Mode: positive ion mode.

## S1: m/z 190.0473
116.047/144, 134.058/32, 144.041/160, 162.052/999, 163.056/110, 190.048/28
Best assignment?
Candidate ion formulas, none certain: C8H9NNaO3+, score 0.17. Mass differences fit CO to 162.052, CH2O2 to 144.041, C2H2O3 to 116.047. It comes off at 1.0 min.

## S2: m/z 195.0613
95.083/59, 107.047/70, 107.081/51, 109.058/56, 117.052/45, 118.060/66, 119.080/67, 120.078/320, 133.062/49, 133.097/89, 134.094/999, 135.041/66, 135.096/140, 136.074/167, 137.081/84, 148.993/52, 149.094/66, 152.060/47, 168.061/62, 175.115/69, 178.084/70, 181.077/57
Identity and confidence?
Small ions: 107.081 C3H11N2O2+. It comes off at 1.1 min.

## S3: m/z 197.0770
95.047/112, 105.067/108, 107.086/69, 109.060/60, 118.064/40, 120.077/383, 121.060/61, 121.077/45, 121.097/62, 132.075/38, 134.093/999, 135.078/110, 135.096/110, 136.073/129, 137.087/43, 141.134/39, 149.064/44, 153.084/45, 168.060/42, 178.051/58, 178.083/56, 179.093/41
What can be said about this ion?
Tentative composition C8H14NaO4+. This scan alone may not settle the call. It comes off at 1.1 min.
Fragment ions: 95.047 C4H8NaO+; 135.078 C7H12NaO+ loss of CH2O3
Candidates for C8H14O4 [M+Na]+, with the chance of each: Dimethyl adipate, COC(=O)CCCCC(=O)OC 34%; none of these 66%

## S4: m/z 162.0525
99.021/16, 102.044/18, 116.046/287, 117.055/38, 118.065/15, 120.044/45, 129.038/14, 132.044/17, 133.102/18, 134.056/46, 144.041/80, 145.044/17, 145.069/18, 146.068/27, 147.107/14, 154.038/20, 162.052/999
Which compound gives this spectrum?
C7H9NNaO2+; most likely C7H9NO2 as [M+Na]+. No structure assigned. This scan alone may not settle the call. It comes off at 1.2 min.
Fragment ions: 116.046 C6H7NNa+ loss of CH2O2; 120.044 C7H6NO+ loss of H3NaO; 144.041 C7H7NNaO+ loss of H2O; 162.052 precursor
Candidates for C7H9NO2 [M+Na]+, with the chance of each: anilinomethanediol, OC(O)Nc1ccccc1 8%; 2-pyridin-2-ylethane-1,1-diol, OC(O)Cc1ccccn1 3%; none of these 89%

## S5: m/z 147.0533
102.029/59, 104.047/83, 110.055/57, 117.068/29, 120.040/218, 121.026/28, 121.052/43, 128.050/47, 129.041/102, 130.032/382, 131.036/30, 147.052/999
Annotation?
Tentative composition C6H8N2NaO+. This scan alone may not settle the call. It comes off at 1.4 min.

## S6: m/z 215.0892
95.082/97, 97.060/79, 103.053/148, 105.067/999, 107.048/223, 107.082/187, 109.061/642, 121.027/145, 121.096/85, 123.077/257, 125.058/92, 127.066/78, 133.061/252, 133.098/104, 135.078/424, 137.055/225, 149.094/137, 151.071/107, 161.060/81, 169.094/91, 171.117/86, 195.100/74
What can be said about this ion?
No annotation. It comes off at 1.4 min.

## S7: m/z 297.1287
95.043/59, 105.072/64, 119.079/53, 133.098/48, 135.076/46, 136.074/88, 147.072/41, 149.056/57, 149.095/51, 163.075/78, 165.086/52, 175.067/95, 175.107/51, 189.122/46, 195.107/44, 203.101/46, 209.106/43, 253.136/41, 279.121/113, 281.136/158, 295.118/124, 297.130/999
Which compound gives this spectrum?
Mass differences fit C5H8O4 to 165.086, C6H10O5 to 135.076. It comes off at 2.2 min.

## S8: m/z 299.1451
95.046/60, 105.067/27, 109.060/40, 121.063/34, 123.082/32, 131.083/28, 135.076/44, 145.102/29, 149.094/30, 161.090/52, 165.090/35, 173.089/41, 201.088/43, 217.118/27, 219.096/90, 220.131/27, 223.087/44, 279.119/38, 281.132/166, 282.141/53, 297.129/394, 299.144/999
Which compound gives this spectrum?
No confident match or formula. It comes off at 2.3 min.

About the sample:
Organism or sample type: Atta texana
Instrument: maXis
Study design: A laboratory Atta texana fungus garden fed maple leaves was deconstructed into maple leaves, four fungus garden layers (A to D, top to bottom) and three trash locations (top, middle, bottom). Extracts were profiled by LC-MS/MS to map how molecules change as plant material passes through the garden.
Setting: fungus garden layer D
Extract: dichloromethane-methanol (2:1)
Method: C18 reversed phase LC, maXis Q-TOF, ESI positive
Material: fungus garden
Dataset: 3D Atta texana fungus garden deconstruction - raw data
Tags: Atta texana, Fungus-growing Atta texana
Repository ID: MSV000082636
